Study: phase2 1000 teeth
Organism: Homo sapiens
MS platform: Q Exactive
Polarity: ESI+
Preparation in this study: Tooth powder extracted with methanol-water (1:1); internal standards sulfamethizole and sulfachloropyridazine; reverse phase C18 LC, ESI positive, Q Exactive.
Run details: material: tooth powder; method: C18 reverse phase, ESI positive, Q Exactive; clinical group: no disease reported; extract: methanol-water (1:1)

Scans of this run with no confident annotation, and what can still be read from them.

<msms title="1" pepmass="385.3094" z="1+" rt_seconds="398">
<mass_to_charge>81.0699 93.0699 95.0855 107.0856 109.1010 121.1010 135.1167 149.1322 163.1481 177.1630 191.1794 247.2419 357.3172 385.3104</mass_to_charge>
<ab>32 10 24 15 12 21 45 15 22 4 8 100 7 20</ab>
<label>"C6H9+" "C7H9+" "C7H11+" "C8H11+" "C8H13+" "C9H13+" "C10H15+" "C11H17+" "C12H19+" "C13H21+" "C14H23+" "C18H31+" "" "precursor"</label>
</msms>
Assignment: Ion formula probably C26H41O2+. (p = 0.83)

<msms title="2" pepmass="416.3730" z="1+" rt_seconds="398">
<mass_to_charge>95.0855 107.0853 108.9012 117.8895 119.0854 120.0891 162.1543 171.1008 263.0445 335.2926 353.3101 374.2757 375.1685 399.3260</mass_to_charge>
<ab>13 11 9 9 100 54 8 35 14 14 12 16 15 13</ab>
<label>"C7H11+" "C8H11+" "" "" "C9H11+" "" "" "C9H15O3+" "" "" "" "" "" ""</label>
</msms>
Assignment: Ion formula probably C24H50NO4+. This scan alone may not settle the call. (p = 0.83).
Ranked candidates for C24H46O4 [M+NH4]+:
Dilauroyl peroxide, CCCCCCCCCCCC(=O)OOC(=O)CCCCCCCCCCC, p=0.18
9-oxo-9-pentadecan-7-yloxynonanoic acid, CCCCCCCCC(CCCCCC)OC(=O)CCCCCCCC(=O)O, p=0.07
9-oxo-9-pentadecan-8-yloxynonanoic acid, CCCCCCCC(CCCCCCC)OC(=O)CCCCCCCC(=O)O, p=0.07
other, p=0.68

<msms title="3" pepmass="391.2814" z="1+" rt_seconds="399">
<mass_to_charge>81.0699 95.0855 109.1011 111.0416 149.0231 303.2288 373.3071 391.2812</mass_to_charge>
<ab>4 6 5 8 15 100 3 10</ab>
<label>"" "C7H11+" "C8H13+" "C4H8NaO2+" "" "C18H32NaO2+ loss of C4H8O2" "" "precursor"</label>
</msms>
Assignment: Ion formula probably C22H40NaO4+. Likely class: Fatty Acyls. (p = 0.57).
Ranked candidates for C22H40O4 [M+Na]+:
8-butanoyloxyoctadec-9-enoic acid, CCCCCCCCC=CC(CCCCCCC(=O)O)OC(=O)CCC, p=0.07
butanoyl (Z,12R)-12-hydroxyoctadec-9-enoate, CCCCCCC(O)CC=CCCCCCCCC(=O)OC(=O)CCC, p=0.06
other, p=0.87
